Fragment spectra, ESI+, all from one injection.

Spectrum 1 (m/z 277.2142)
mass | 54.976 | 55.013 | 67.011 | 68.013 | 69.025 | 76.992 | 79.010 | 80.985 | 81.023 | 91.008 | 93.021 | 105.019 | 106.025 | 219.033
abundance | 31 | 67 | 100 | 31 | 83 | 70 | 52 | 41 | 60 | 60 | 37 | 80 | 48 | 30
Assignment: The ion is C18H29O2+. A better scan would help confirm this. Some main peaks are unassigned, so the spectrum may be mixed. It comes off at 102 s.

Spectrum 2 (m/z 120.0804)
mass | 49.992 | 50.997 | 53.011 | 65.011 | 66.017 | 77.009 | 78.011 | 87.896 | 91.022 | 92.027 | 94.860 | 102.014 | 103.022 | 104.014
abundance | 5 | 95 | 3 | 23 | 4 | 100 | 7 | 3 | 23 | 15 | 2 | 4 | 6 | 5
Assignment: Ion formula probably C8H10N+. A better scan would help confirm this. Some main peaks are unassigned, so the spectrum may be mixed. It comes off at 90 s.

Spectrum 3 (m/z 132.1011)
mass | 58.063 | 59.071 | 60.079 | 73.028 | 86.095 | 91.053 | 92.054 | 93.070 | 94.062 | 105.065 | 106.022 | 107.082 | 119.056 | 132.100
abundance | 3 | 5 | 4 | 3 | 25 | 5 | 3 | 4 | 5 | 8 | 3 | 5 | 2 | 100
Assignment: C6H14NO2+; most likely C6H13NO2 as [M+H]+. No structure assigned. It comes off at 98 s.

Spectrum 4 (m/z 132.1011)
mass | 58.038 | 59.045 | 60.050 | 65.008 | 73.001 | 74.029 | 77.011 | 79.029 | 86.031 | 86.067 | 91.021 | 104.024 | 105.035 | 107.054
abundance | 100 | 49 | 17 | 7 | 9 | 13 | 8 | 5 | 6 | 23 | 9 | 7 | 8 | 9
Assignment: The ion is C6H14NO2+. Some main peaks are unassigned, so the spectrum may be mixed. It comes off at 91 s.

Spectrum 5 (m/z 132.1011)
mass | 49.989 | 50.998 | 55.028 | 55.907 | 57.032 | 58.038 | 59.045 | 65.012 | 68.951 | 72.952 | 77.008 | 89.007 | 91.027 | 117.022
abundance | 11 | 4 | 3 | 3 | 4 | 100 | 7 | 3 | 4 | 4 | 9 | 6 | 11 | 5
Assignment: The ion is C6H14NO2+. A better scan would help confirm this. Some main peaks are unassigned, so the spectrum may be mixed. It comes off at 91 s.

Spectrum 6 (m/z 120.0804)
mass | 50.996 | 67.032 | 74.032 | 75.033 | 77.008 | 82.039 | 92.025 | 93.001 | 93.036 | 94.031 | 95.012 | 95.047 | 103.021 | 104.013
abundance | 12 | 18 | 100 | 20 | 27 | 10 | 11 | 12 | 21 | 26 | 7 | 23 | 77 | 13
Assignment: Ion formula probably C8H10N+. A better scan would help confirm this. It comes off at 92 s.

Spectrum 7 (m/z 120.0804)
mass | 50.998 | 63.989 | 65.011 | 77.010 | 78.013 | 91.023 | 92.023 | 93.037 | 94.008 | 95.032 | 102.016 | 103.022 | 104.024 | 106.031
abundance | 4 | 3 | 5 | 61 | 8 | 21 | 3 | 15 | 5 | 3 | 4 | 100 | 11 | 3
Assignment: Ion formula probably C8H10N+. Some main peaks are unassigned, so the spectrum may be mixed. It comes off at 88 s.

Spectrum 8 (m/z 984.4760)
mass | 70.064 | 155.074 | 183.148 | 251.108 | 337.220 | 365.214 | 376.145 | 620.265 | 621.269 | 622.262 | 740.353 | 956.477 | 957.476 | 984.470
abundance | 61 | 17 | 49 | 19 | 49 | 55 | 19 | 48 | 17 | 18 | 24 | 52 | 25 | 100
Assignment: Precursor loses CO to 956.477. Low-mass fragments fit 70.064 C4H8N+. Commonly read as 70.064 (proline immonium), though other structures fit. It comes off at 94 s.

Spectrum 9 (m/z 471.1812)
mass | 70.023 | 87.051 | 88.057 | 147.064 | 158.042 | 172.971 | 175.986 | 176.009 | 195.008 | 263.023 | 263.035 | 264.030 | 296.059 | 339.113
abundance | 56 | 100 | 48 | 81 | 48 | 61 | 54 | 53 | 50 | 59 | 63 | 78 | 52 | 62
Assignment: The ion is C20H32NaO11+. A better scan would help confirm this. Some main peaks are unassigned, so the spectrum may be mixed. It comes off at 101 s.

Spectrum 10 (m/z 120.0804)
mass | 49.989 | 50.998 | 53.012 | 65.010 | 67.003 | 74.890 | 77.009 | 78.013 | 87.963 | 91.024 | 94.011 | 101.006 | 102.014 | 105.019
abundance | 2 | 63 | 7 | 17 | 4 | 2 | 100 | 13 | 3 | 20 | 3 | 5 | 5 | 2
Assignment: Ion formula probably C8H10N+. A better scan would help confirm this. Some main peaks are unassigned, so the spectrum may be mixed. It comes off at 89 s.

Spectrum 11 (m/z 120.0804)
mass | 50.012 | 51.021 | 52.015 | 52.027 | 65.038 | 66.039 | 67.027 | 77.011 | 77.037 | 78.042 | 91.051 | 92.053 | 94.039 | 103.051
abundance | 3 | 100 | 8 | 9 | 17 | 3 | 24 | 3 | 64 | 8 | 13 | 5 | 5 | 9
assignment | - | C4H3+ (C4H7N lost) | - | - | C5H5+ (C3H5N lost) | - | - | - | C6H5+ (C2H5N lost) | - | - | - | - | -
Assignment: The ion is C8H10N+. A better scan would help confirm this. It comes off at 99 s.

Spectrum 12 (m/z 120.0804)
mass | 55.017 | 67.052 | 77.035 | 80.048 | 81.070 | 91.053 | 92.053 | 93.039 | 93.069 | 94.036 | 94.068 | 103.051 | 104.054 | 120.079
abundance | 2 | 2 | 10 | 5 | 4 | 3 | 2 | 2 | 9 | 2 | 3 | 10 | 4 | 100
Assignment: Precursor loses HCN to 93.069. Low-mass fragments fit 81.070 C6H9+. It comes off at 99 s.

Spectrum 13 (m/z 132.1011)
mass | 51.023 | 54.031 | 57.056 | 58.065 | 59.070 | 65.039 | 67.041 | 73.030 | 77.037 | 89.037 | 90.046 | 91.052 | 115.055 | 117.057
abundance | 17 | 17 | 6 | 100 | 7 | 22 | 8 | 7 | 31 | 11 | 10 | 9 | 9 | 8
assignment | C4H3+ (C2H11NO2 lost) | - | - | C3H8N+ (C3H6O2 lost) | - | C5H5+ (CH9NO2 lost) | - | C3H5O2+ (C3H9N lost) | - | - | - | - | - | -
Assignment: The ion is C6H14NO2+. A better scan would help confirm this. It comes off at 96 s.

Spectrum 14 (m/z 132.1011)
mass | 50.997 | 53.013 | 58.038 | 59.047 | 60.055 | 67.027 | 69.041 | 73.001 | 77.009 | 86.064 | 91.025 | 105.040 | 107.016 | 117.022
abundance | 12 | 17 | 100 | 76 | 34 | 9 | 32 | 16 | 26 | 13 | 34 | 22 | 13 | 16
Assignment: The ion is C6H14NO2+. Some main peaks are unassigned, so the spectrum may be mixed. It comes off at 89 s.

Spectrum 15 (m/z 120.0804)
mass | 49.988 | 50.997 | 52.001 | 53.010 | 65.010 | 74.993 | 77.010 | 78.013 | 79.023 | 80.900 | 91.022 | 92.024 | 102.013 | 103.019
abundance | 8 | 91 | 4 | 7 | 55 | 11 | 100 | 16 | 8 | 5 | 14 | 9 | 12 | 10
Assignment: Ion formula probably C8H10N+. A better scan would help confirm this. Some main peaks are unassigned, so the spectrum may be mixed. It comes off at 88 s.

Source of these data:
Species: Antarctic bacteria
Acquired on: Agilent QTOF
Sample: treatment: sodium nitroprusside (SNP); medium: YEME
Project: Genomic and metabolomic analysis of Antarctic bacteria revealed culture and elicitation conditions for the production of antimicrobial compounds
Keywords: Metabolome, Antarctic, Bacteria
